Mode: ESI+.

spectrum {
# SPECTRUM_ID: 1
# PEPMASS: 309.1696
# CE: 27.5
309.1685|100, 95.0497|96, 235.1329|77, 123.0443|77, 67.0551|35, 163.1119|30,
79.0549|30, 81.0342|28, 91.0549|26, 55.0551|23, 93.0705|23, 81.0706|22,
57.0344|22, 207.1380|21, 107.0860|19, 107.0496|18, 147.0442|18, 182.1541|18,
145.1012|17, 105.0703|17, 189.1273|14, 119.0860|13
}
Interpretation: Neutral losses: C6H10O4 to 163.1119. Formula candidates: C17H25O5+ (score 0.73, explains 78%). If right, neutral C17H24O5, [M+H]+. Assuming C17H25O5+: fragments: 235.1329 C14H19O3+, 207.1380 C13H19O2+, 189.1273 C13H17O+, 163.1119 C11H15O+, 147.0442 C9H7O2+, 145.1012 C11H13+, 123.0443 C7H7O2+, 119.0860 C9H11+, 107.0860 C8H11+, 107.0496 C7H7O+, 105.0703 C8H9+, 95.0497 C6H7O+, 93.0705 C7H9+, 91.0549 C7H7+, 81.0706 C6H9+, 81.0342 C5H5O+, 79.0549 C6H7+, 67.0551 C5H7+, 57.0344 C3H5O+, 55.0551 C4H7+.

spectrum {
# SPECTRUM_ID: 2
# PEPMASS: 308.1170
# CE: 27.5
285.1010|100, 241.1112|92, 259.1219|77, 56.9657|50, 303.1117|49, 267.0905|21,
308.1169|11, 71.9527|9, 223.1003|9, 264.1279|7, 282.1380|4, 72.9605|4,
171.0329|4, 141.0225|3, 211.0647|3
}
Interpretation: Probably not a sample metabolite as such: calcium adduct ion, CaC14H22NO4+. Confidence 0.76.

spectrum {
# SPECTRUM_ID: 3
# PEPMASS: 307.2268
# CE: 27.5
275.2009|100 = C18H27O2+ (CH4O lost), 107.0860|75 = C8H11+, 79.0549|52 = C6H7+, 81.0706|48 = C6H9+, 67.0551|46 = C5H7+, 105.0704|38 = C8H9+,
91.0548|37 = C7H7+, 93.0705|35 = C7H9+, 55.0551|35 = C4H7+, 307.2264|35 = precursor, 125.0964|27 = C8H13O+, 119.0860|27 = C9H11+,
95.0862|26 = C7H11+, 97.1017|25 = C7H13+, 97.0653|23 = C6H9O+, 55.0188|23 = C3H3O+, 203.1280|23, 133.1013|22 = C10H13+,
107.0497|21 = C7H7O+, 149.0964|20 = C10H13O+, 69.0707|20 = C5H9+, 83.0861|19 = C6H11+
}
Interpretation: Tentatively the lipid FA 18:4;O methyl ester (C19H30O3, [M+H]+). Confidence 0.50.

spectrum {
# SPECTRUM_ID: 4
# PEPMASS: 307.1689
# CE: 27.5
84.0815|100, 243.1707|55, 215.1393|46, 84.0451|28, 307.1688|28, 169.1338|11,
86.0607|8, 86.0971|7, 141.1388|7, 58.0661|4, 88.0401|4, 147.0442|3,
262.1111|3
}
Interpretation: Fragments with one fitting formula: 169.1338 C9H17N2O+, 141.1388 C8H17N2+, 86.0971 C5H12N+, 86.0607 C4H8NO+, 84.0815 C5H10N+, 84.0451 C4H6NO+. Possible markers: 84.0815 (lysine or pipecolate immonium), 84.0451 (glutamate or glutamine fragment). Formula candidates: C13H27N2O4S+ (score 0.46, explains 86%).

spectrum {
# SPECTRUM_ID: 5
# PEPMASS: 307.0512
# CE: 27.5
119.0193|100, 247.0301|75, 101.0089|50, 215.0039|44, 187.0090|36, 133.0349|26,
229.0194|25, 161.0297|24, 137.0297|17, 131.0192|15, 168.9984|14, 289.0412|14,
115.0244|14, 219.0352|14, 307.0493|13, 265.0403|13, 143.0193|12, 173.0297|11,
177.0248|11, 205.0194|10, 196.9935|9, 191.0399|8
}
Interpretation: Neutral losses: H2O to 289.0412, C2H2O to 265.0403, C2H4O2 to 247.0301, C6H8O6 to 131.0192.

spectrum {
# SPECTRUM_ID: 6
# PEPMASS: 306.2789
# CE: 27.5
306.2790|100 = precursor, 98.0605|13 = C5H8NO+, 67.0551|9 = C5H7+, 81.0706|7 = C6H9+, 69.0707|7 = C5H9+, 55.0551|6 = C4H7+,
95.0861|5 = C7H11+, 79.0549|2 = C6H7+, 83.0862|2 = C6H11+, 85.0528|2, 107.0859|2 = C8H11+, 93.0705|2 = C7H9+,
109.1015|2 = C8H13+, 112.0758|1 = C6H10NO+, 275.2004|1, 91.0547|1 = C7H7+, 137.0597|1, 105.0703|1 = C8H9+,
55.0187|1 = C3H3O+, 86.0608|1 = C4H8NO+, 208.1696|1 = C13H22NO+ (C7H14 lost), 97.1018|1 = C7H13+
}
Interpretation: C20H36NO+; most likely C20H35NO as [M+H]+. No structure assigned. Confidence 0.73.
Candidates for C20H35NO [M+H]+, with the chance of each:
2-[(8Z,11Z)-heptadeca-8,11-dienyl]-4,5-dihydro-1,3-oxazole, CCCCCC=CCC=CCCCCCCCC1=NCCO1 49%
something else 51%

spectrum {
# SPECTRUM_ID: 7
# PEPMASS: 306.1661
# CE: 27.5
173.1286|100 = C8H17N2O2+, 86.0971|69 = C5H12N+, 201.1235|34 = C9H17N2O3+, 60.0453|23 = C2H6NO+, 87.0559|14 = C3H7N2O+, 147.0441|14 = C9H7O2+,
128.1072|9 = C7H14NO+, 98.9759|9, 70.0659|8 = C4H8N+, 56.9657|8, 85.0291|8 = C4H5O2+, 288.1553|5,
119.0497|4, 146.9961|4, 137.0601|3, 72.0815|3, 116.9863|3, 119.0193|3
}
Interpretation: C12H24N3O6+; most likely C12H23N3O6 as [M+H]+. No structure assigned. Class: Polypeptides. Confidence 0.96.
Candidates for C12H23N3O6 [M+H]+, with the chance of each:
Ser-Leu-Ser, CC(C)CC(NC(=O)C(N)CO)C(=O)NC(CO)C(=O)O 16%
Ser-Ile-Ser, CCC(C)C(NC(=O)C(N)CO)C(=O)NC(CO)C(=O)O 4%
something else 80%

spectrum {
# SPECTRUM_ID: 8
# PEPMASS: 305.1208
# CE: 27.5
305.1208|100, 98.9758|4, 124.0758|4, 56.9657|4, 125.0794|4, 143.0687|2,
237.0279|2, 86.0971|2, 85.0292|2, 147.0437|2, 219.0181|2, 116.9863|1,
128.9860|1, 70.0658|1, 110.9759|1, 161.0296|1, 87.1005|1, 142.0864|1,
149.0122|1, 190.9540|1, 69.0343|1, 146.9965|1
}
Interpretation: Neutral losses: C6H10O5 to 143.0687. Fragments with one fitting formula: 142.0864 C7H12NO2+, 124.0758 C7H10NO+, 86.0971 C5H12N+, 70.0658 C4H8N+. Possible markers: 86.0971 (leucine or isoleucine immonium), 70.0658 (proline immonium).

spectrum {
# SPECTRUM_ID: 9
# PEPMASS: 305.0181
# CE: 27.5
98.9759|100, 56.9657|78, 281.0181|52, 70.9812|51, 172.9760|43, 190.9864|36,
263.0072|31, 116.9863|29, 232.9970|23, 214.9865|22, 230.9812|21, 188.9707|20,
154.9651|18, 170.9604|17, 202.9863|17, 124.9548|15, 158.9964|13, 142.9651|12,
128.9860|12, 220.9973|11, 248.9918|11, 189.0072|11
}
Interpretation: Probably not a sample metabolite as such: calcium adduct ion, CaC9H13O9+. Confidence 0.79.

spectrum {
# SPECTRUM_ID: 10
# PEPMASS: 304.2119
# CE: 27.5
173.1174|100 = C9H17O3+, 67.0551|71 = C5H7+, 109.1015|62 = C8H13+, 137.0599|44 = C8H9O2+, 223.1330|39 = C13H19O3+ (C2H11NO2 lost), 284.1279|33,
281.1056|32, 91.0549|29 = C7H7+, 237.1492|28 = C14H21O3+ (CH9NO2 lost), 81.0706|28 = C6H9+, 56.9657|25, 95.0863|23 = C7H11+,
79.0551|23 = C6H7+, 187.1326|21 = C10H19O3+, 121.0650|19 = C8H9O+, 55.0550|19 = C4H7+, 187.1119|19 = C13H15O+, 155.1065|19 = C9H15O2+,
145.1012|17 = C11H13+, 69.0341|16 = C4H5O+, 98.0968|16, 59.0499|16 = C3H7O+
}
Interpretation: C15H30NO5+; most likely C15H26O5 as [M+NH4]+. No structure assigned. Confidence 0.87.

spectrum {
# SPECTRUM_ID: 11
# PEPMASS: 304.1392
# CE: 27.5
142.0864|100 = C7H12NO2+, 184.0970|67 = C9H14NO3+, 85.0291|53 = C4H5O2+, 97.0290|32 = C5H5O2+, 69.0707|32 = C5H9+, 71.0863|18 = C5H11+,
114.0917|17 = C6H12NO+, 208.0971|14 = C11H14NO3+ (C2H8O4 lost), 69.0343|12 = C4H5O+, 127.0392|12 = C6H7O3+, 109.0288|10 = C6H5O2+, 81.0341|8 = C5H5O+,
250.1082|8 = C13H16NO4+ (3 H2O lost), 145.0496|8 = C6H9O4+, 60.0452|6 = C2H6NO+, 223.0759|6, 97.0651|6 = C6H9O+, 86.0244|5 = C3H4NO2+,
103.0395|5 = C4H7O3+, 61.0292|4 = C2H5O2+, 286.1801|4, 57.0343|4
}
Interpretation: C13H22NO7+; most likely C13H21NO7 as [M+H]+. No structure assigned. Confidence 0.81.

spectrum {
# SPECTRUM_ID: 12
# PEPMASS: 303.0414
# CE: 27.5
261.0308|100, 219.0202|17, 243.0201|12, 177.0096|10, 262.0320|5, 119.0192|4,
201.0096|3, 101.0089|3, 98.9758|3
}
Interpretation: Neutral losses: C2H2O to 261.0308, C2H4O2 to 243.0201.

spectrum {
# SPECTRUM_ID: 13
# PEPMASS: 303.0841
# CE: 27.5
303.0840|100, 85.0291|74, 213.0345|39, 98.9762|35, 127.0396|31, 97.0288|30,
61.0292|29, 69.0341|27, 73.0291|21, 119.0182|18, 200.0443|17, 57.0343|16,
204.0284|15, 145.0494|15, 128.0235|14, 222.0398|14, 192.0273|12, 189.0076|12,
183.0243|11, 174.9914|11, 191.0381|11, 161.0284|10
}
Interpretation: Fragments with one fitting formula: 127.0396 C6H7O3+, 97.0288 C5H5O2+, 85.0291 C4H5O2+, 73.0291 C3H5O2+, 69.0341 C4H5O+.

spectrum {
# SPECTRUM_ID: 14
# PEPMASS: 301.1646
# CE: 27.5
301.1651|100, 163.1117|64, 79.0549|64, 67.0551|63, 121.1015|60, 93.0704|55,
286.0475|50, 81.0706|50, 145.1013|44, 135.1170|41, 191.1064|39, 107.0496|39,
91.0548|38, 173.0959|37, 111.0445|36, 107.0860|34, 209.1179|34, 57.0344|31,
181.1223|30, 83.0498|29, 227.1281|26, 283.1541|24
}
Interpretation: Neutral losses: H2O to 283.1541, C6H12O6 to 121.1015. Fragments with one fitting formula: 135.1170 C10H15+, 121.1015 C9H13+, 111.0445 C6H7O2+, 107.0860 C8H11+, 107.0496 C7H7O+, 93.0704 C7H9+, 91.0548 C7H7+, 83.0498 C5H7O+, 81.0706 C6H9+, 79.0549 C6H7+. Possible markers: 91.0548 (benzyl or tropylium).

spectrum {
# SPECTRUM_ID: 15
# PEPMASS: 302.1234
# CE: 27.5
140.0707|100 = C7H10NO2+, 182.0814|58 = C9H12NO3+, 95.0497|40 = C6H7O+, 85.0291|39 = C4H5O2+, 112.0761|33 = C6H10NO+, 97.0290|30 = C5H5O2+,
67.0551|30 = C5H7+, 86.0971|19 = C5H12N+, 69.0343|16 = C4H5O+, 69.0707|14 = C5H9+, 84.0815|12 = C5H10N+, 206.0811|12 = C11H12NO3+ (C2H8O4 lost),
127.0392|8 = C6H7O3+, 70.0659|8 = C4H8N+, 109.0287|8 = C6H5O2+, 248.0921|7 = C13H14NO4+ (3 H2O lost), 81.0342|7 = C5H5O+, 287.0509|7,
72.0816|7 = C4H10N+, 129.1019|7, 154.0863|6 = C8H12NO2+, 302.1245|5 = precursor
}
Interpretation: C13H20NO7+; most likely C13H19NO7 as [M+H]+. No structure assigned. Confidence 0.85.
Candidates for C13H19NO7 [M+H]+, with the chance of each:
CCC1=C(C)C(=O)N(C2OC(CO)C(O)C(O)C2O)C1=O 39%
something else 61%

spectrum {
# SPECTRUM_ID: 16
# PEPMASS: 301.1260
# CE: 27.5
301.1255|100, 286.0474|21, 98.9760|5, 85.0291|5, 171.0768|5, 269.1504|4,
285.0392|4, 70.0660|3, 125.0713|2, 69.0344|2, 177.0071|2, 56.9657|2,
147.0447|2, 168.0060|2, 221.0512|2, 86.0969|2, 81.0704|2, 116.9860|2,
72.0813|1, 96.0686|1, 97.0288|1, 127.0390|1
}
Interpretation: Fragments with one fitting formula: 171.0768 C7H11N2O3+, 125.0713 C6H9N2O+, 97.0288 C5H5O2+, 86.0969 C5H12N+, 85.0291 C4H5O2+, 81.0704 C6H9+, 72.0813 C4H10N+.

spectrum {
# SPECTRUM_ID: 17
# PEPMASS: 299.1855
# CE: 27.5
209.1150|100, 281.1749|49 = C16H25O4+ (H2O lost), 79.0550|44 = C6H7+, 93.0705|38 = C7H9+, 91.0549|32 = C7H7+, 67.0551|29 = C5H7+,
147.1169|27 = C11H15+, 105.0704|25 = C8H9+, 81.0706|22 = C6H9+, 171.1169|20 = C13H15+, 207.1385|15 = C13H19O2+ (C3H8O3 lost), 119.0859|13 = C9H11+,
95.0861|12 = C7H11+, 107.0860|10 = C8H11+, 129.0703|10 = C10H9+, 55.0552|9 = C4H7+, 69.0707|9 = C5H9+, 95.0498|9 = C6H7O+,
189.1276|9 = C13H17O+, 83.0499|8 = C5H7O+, 161.1326|8 = C12H17+, 143.0858|6 = C11H11+
}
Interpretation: Ion formula C16H27O5+; adduct and structure open. Confidence 0.99.

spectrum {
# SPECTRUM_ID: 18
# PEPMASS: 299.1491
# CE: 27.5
299.1489|100 = precursor, 133.1013|72 = C10H13+, 99.0082|49 = C4H3O3+, 225.1122|43 = C12H17O4+ (C3H6O2 lost), 55.0551|42 = C4H7+, 161.0963|41 = C11H13O+,
91.0549|38 = C7H7+, 105.0703|34 = C8H9+, 81.0706|33 = C6H9+, 179.1068|28 = C11H15O2+, 189.0912|28 = C12H13O2+, 109.0289|26 = C6H5O2+,
93.0705|26 = C7H9+, 57.0344|24 = C3H5O+, 83.0862|24 = C6H11+, 151.1118|24 = C10H15O+, 67.0551|23 = C5H7+, 79.0550|18 = C6H7+,
119.0858|17 = C9H11+, 121.0651|15 = C8H9O+, 207.1019|15 = C12H15O3+ (C3H8O3 lost), 107.0860|14 = C8H11+
}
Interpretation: C15H23O6+; most likely C15H22O6 as [M+H]+. No structure assigned. Confidence 0.80.

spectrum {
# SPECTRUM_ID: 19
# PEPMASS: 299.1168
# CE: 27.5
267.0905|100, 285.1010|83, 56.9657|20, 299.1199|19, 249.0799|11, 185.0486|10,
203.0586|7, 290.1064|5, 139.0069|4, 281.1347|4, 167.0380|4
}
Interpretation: Reads as metal adduct ion. Confidence 0.77.

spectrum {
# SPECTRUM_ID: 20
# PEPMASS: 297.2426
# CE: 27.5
297.2426|100 = precursor, 81.0706|89 = C6H9+, 95.0862|72 = C7H11+, 67.0551|67 = C5H7+, 69.0707|52 = C5H9+, 55.0551|45 = C4H7+,
121.1015|34 = C9H13+, 83.0863|34 = C6H11+, 93.0705|32 = C7H9+, 109.1016|31 = C8H13+, 79.0549|27 = C6H7+, 107.0860|23 = C8H11+,
97.1018|23 = C7H13+, 57.0344|22 = C3H5O+, 97.0655|20 = C6H9O+, 123.1171|19 = C9H15+, 135.1170|18 = C10H15+, 71.0500|17 = C4H7O+,
57.0708|16 = C4H9+, 85.0655|15 = C5H9O+, 279.2316|13, 205.1953|13 = C15H25+ (C3H8O3 lost)
}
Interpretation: Tentatively the lipid FA 18:1;O2 (C18H34O4, [M+H-H2O]+). Confidence 0.54.

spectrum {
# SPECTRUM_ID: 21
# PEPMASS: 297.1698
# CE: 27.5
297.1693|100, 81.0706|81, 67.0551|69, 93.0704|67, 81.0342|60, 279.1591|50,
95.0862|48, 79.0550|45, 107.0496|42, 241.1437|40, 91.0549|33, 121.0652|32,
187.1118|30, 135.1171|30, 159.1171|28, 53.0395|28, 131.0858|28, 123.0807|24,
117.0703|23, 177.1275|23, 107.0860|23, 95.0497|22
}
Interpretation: Neutral losses: H2O to 279.1591, C6H10O5 to 135.1171. Fragments with one fitting formula: 159.1171 C12H15+, 135.1171 C10H15+, 131.0858 C10H11+, 123.0807 C8H11O+, 121.0652 C8H9O+, 117.0703 C9H9+, 107.0860 C8H11+, 107.0496 C7H7O+, 95.0862 C7H11+, 95.0497 C6H7O+, 93.0704 C7H9+, 91.0549 C7H7+, 81.0706 C6H9+, 81.0342 C5H5O+, 79.0550 C6H7+. Possible markers: 91.0549 (benzyl or tropylium).

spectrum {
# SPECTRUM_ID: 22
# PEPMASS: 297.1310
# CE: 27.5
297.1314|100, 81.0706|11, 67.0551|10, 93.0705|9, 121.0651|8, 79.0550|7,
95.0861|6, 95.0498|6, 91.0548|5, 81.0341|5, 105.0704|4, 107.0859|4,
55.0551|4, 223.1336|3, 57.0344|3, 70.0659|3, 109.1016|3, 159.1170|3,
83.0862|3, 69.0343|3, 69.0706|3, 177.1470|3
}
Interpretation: Fragments with one fitting formula: 159.1170 C12H15+, 121.0651 C8H9O+, 109.1016 C8H13+, 107.0859 C8H11+, 105.0704 C8H9+, 95.0861 C7H11+, 95.0498 C6H7O+, 93.0705 C7H9+, 91.0548 C7H7+, 83.0862 C6H11+, 81.0706 C6H9+, 81.0341 C5H5O+, 79.0550 C6H7+, 69.0706 C5H9+. Possible markers: 91.0548 (benzyl or tropylium).

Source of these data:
Source given for the study: Broussonetia papyrifera
Instrument: Q Exactive
Title: Reference metabolome of Broussonetia papyrifera, several tissues, redundant spectra removed
